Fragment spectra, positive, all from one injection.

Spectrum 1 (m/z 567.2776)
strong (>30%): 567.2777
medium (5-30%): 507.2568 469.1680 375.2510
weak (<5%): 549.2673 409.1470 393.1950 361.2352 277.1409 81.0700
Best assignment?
Best ion formula, uncertain: C27H44NaO11+. RT = 11.5 min.
Peak assignments: 81.0700 C6H9+ | 277.1409 C14H22NaO4+ | 361.2352 C20H34NaO4+ | 375.2510 C21H36NaO4+ | 409.1470 C18H26NaO9+ | 469.1680 C20H30NaO11+ loss of C7H14 | 507.2568 C25H40NaO9+ loss of C2H4O2 | 549.2673 C27H42NaO10+ loss of H2O | 567.2777 precursor

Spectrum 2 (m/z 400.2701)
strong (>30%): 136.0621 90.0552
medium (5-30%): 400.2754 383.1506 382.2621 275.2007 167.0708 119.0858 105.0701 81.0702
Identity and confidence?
Best ion formula, uncertain: C21H38NO6+. RT = 8.6 min.
Peak assignments: 81.0702 C6H9+ | 90.0552 C3H8NO2+ | 105.0701 C8H9+ | 119.0858 C9H11+ | 167.0708 C9H11O3+ | 275.2007 C18H27O2+

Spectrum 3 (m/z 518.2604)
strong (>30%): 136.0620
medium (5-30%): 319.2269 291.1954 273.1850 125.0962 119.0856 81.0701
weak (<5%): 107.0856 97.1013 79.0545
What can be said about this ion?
Small ions: 136.0620 C5H6N5+, 125.0962 C8H13O+, 119.0856 C9H11+, 81.0701 C6H9+. RT = 10.0 min

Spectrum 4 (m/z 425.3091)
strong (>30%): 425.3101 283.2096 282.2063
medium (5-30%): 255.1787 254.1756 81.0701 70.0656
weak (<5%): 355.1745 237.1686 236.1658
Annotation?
Best ion formula, uncertain: C24H42NO5+. The selected precursor is its M+1 isotope peak. RT = 9.4 min

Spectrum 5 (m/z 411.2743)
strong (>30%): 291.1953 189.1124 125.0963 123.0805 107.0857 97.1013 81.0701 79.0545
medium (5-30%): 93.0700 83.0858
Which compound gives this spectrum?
Best ion formula, uncertain: C23H39O6+. RT = 10.5 min.
Peak assignments: 79.0545 C6H7+ | 81.0701 C6H9+ | 83.0858 C6H11+ | 93.0700 C7H9+ | 97.1013 C7H13+ | 107.0857 C8H11+ | 123.0805 C8H11O+ | 125.0963 C8H13O+ | 189.1124 C9H17O4+ | 291.1953 C18H27O3+

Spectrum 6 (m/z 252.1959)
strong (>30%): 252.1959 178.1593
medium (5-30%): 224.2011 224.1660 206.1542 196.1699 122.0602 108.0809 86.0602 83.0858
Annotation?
Best ion formula, uncertain: C15H26NO2+. RT = 10.6 min.
Peak assignments: 83.0858 C6H11+ | 86.0602 C4H8NO+ | 108.0809 C7H10N+ | 122.0602 C7H8NO+ | 178.1593 C12H20N+ loss of C3H6O2 | 196.1699 C12H22NO+ loss of C3H4O | 206.1542 C13H20NO+ loss of C2H6O | 224.2011 C14H26NO+ loss of CO | 252.1959 precursor

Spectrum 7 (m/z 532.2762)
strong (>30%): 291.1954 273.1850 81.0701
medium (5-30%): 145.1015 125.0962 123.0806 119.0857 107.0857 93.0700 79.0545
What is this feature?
Ranked ion formulas (unconfirmed): C25H42NO11+ 0.82. If right, neutral C25H38O11, [M+NH4]+. Under C25H42NO11+: peaks explained: 291.1954 C18H27O3+, 273.1850 C18H25O2+, 145.1015 C11H13+, 125.0962 C8H13O+, 123.0806 C8H11O+, 119.0857 C9H11+, 107.0857 C8H11+, 93.0700 C7H9+, 81.0701 C6H9+, 79.0545 C6H7+. RT = 10.6 min

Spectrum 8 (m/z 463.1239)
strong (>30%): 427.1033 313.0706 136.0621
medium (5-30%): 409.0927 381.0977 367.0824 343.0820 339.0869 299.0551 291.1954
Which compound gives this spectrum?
The ion is C22H23O11+. Likely class: Flavonoids. RT = 9.0 min.
Peak assignments: 299.0551 C16H11O6+ | 313.0706 C17H13O6+ | 339.0869 C19H15O6+ | 343.0820 C18H15O7+ | 367.0824 C20H15O7+ loss of C2H8O4 | 381.0977 C21H17O7+ loss of CH6O4 | 409.0927 C22H17O8+ loss of 3 H2O | 427.1033 C22H19O9+ loss of 2 H2O

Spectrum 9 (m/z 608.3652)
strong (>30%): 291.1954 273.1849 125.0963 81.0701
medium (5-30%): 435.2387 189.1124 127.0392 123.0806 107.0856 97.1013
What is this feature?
Small ions: 127.0392 C6H7O3+, 125.0963 C8H13O+, 123.0806 C8H11O+, 107.0856 C8H11+, 97.1013 C7H13+, 81.0701 C6H9+. RT = 9.9 min

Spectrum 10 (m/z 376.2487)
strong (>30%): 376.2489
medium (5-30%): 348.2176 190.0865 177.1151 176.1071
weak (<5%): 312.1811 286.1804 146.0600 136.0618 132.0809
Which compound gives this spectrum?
Likely formula C22H33NO4 ([M+H]+, ion C22H34NO4+). A better scan would help confirm this. RT = 9.1 min.
Peak assignments: 132.0809 C9H10N+ | 146.0600 C9H8NO+ | 176.1071 C11H14NO+ | 190.0865 C11H12NO2+ | 286.1804 C18H24NO2+ loss of C4H10O2 | 348.2176 C20H30NO4+ loss of C2H4 | 376.2489 precursor

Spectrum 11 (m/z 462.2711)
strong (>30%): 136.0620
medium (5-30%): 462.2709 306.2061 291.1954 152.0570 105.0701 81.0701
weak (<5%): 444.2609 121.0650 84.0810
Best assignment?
Best ion formula, uncertain: C23H36N5O5+. RT = 9.3 min.
Peak assignments: 81.0701 C6H9+ | 105.0701 C8H9+ | 136.0620 C5H6N5+ | 152.0570 C5H6N5O+ | 291.1954 C18H27O3+ | 306.2061 C18H28NO3+ | 462.2709 precursor

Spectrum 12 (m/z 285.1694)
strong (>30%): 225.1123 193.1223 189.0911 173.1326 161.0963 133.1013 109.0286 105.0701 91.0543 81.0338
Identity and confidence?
Best ion formula, uncertain: C15H25O5+. RT = 11.4 min.
Peak assignments: 81.0338 C5H5O+ | 91.0543 C7H7+ | 105.0701 C8H9+ | 109.0286 C6H5O2+ | 133.1013 C10H13+ | 173.1326 C13H17+ | 189.0911 C12H13O2+ loss of C3H12O3 | 193.1223 C12H17O2+ loss of C3H8O3 | 225.1123 C12H17O4+ loss of C3H8O

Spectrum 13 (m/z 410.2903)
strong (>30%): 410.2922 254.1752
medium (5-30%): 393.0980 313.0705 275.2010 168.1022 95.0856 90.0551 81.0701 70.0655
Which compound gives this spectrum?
Small ions: 95.0856 C7H11+, 90.0551 C3H8NO2+, 81.0701 C6H9+, 70.0655 C4H8N+. Ranked ion formulas (unconfirmed): C23H40NO5+ 0.37. RT = 9.1 min

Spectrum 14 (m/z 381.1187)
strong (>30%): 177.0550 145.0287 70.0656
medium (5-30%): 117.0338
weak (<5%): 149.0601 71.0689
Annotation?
Small ions: 70.0656 C4H8N+. Ranked ion formulas (unconfirmed): C19H17N4O5+ 0.12. RT = 8.9 min

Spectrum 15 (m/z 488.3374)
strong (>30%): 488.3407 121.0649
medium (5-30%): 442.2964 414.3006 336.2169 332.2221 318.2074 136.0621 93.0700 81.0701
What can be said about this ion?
Ranked ion formulas (unconfirmed): C29H46NO5+ 0.86. Under C29H46NO5+: fragments: 442.2964 C27H40NO4+, 414.3006 C26H40NO3+, 336.2169 C19H30NO4+, 332.2221 C20H30NO3+, 318.2074 C19H28NO3+, 121.0649 C8H9O+, 93.0700 C7H9+, 81.0701 C6H9+. RT = 9.6 min

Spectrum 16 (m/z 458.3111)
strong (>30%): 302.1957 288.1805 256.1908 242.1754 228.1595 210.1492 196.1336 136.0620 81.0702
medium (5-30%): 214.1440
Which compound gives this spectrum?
Best ion formula, uncertain: C24H44NO7+. RT = 10.2 min.
Peak assignments: 81.0702 C6H9+ | 196.1336 C11H18NO2+ | 210.1492 C12H20NO2+ | 214.1440 C11H20NO3+ | 228.1595 C12H22NO3+ | 242.1754 C13H24NO3+ | 256.1908 C14H26NO3+ | 288.1805 C14H26NO5+ | 302.1957 C15H28NO5+

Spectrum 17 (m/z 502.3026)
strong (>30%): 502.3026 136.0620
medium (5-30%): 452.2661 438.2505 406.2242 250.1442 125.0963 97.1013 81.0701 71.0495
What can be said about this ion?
Best ion formula, uncertain: C26H40N5O5+. RT = 9.3 min.
Peak assignments: 71.0495 C4H7O+ | 81.0701 C6H9+ | 97.1013 C7H13+ | 125.0963 C8H13O+ | 136.0620 C5H6N5+ | 250.1442 C14H20NO3+ | 406.2242 C23H28N5O2+ loss of C3H12O3 | 438.2505 C24H32N5O3+ loss of C2H8O2 | 452.2661 C25H34N5O3+ loss of CH6O2 | 502.3026 precursor

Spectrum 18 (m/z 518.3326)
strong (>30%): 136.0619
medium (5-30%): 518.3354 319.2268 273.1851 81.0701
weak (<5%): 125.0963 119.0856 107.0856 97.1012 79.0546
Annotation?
Small ions: 136.0619 C5H6N5+, 81.0701 C6H9+. RT = 10.9 min

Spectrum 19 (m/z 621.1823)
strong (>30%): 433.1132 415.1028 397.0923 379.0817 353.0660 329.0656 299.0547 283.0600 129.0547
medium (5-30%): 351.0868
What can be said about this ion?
Tentatively CC(=O)OC1C(OC2C(c3c(O)cc4oc(-c5ccc(O)cc5)cc(=O)c4c3O)OC(CO)C(O)C2O)OC(C)C(O)C1O or a related isomer (C29H32O15, [M+H]+). RT = 9.3 min.
Peak assignments: 129.0547 C6H9O3+ | 283.0600 C16H11O5+ | 299.0547 C16H11O6+ | 329.0656 C17H13O7+ | 351.0868 C20H15O6+ | 353.0660 C19H13O7+ | 379.0817 C21H15O7+ | 397.0923 C21H17O8+ | 415.1028 C21H19O9+ | 433.1132 C21H21O10+

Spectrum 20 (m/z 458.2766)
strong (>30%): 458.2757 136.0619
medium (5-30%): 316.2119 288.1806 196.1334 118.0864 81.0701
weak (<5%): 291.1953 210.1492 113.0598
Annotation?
Small ions: 136.0619 C5H6N5+, 118.0864 C5H12NO2+, 81.0701 C6H9+. Ranked ion formulas (unconfirmed): C24H36N5O4+ 0.12. RT = 9.2 min

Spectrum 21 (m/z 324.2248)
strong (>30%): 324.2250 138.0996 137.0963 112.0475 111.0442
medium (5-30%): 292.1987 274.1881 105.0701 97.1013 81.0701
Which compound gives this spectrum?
Neutral losses: CH4O to 292.1987. Small ions: 111.0442 C6H7O2+, 105.0701 C8H9+, 97.1013 C7H13+, 81.0701 C6H9+. RT = 10.7 min

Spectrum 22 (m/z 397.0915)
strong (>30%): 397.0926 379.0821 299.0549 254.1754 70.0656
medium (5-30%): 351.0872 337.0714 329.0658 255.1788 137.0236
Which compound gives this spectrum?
Neutral losses: H2O to 379.0821, CH2O2 to 351.0872. Small ions: 70.0656 C4H8N+. RT = 8.8 min

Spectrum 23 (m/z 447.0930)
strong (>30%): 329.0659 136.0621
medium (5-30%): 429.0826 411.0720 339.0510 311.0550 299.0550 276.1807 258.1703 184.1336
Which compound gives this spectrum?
Likely formula C21H18O11 ([M+H]+, ion C21H19O11+). Much of the strong signal is not assigned to this ion. RT = 8.7 min

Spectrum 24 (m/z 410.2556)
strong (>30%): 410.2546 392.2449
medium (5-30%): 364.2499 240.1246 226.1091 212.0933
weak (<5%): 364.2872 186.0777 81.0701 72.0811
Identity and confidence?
Best ion formula, uncertain: C23H32N5O2+. RT = 9.9 min.
Peak assignments: 72.0811 C4H10N+ | 186.0777 C9H8N5+ | 212.0933 C11H10N5+ | 226.1091 C12H12N5+ | 240.1246 C13H14N5+ | 364.2499 C22H30N5+ loss of CH2O2 | 392.2449 C23H30N5O+ loss of H2O | 410.2546 precursor

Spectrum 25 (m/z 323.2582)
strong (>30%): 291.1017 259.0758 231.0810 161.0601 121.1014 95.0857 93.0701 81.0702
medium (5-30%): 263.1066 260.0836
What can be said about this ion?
Likely formula C20H34O3 ([M+H]+, ion C20H35O3+). RT = 8.9 min

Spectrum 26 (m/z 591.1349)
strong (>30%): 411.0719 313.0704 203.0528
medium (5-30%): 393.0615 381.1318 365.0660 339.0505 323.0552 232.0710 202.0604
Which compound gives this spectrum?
Best ion formula, uncertain: C27H27O15+. RT = 8.3 min.
Peak assignments: 313.0704 C17H13O6+ | 323.0552 C18H11O6+ | 339.0505 C18H11O7+ | 365.0660 C20H13O7+ | 381.1318 C22H21O6+ | 393.0615 C21H13O8+ | 411.0719 C21H15O9+

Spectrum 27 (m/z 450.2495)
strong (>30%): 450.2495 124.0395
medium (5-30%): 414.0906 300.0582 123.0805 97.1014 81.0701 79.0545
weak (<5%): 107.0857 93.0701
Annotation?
Best ion formula, uncertain: C24H36NO7+. RT = 9.0 min.
Peak assignments: 79.0545 C6H7+ | 81.0701 C6H9+ | 93.0701 C7H9+ | 97.1014 C7H13+ | 107.0857 C8H11+ | 123.0805 C8H11O+ | 124.0395 C6H6NO2+ | 450.2495 precursor

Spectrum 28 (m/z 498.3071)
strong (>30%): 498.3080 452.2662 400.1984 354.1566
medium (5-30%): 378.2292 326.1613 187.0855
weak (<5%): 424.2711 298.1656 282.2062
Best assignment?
Best ion formula, uncertain: C26H44NO8+. This ion alone may not settle the call. RT = 10.7 min.
Peak assignments: 282.2062 C16H28NO3+ | 326.1613 C16H24NO6+ | 354.1566 C17H24NO7+ | 378.2292 C21H32NO5+ | 400.1984 C19H30NO8+ loss of C7H14 | 424.2711 C23H38NO6+ loss of C3H6O2 | 452.2662 C24H38NO7+ loss of C2H6O | 498.3080 precursor

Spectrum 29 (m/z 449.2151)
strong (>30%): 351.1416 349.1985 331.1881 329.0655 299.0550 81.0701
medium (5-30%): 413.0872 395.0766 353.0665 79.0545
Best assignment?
Small ions: 81.0701 C6H9+, 79.0545 C6H7+. RT = 10.4 min

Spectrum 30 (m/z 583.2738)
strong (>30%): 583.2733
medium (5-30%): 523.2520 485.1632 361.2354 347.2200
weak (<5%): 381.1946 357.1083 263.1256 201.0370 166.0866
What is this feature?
Best ion formula, uncertain: C27H44NaO12+. This ion alone may not settle the call. RT = 10.4 min.
Peak assignments: 201.0370 C6H10NaO6+ | 263.1256 C13H20NaO4+ | 347.2200 C19H32NaO4+ | 361.2354 C20H34NaO4+ | 485.1632 C20H30NaO12+ loss of C7H14 | 523.2520 C25H40NaO10+ loss of C2H4O2 | 583.2733 precursor

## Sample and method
Organism listed for the study: Solanum lycopersicum
Mass spectrometer: Q Exactive
Extract: methanol-water (1:1)
Material: soil
Method: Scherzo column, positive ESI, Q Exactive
Dataset: Tomato Endophyte Positive Mode
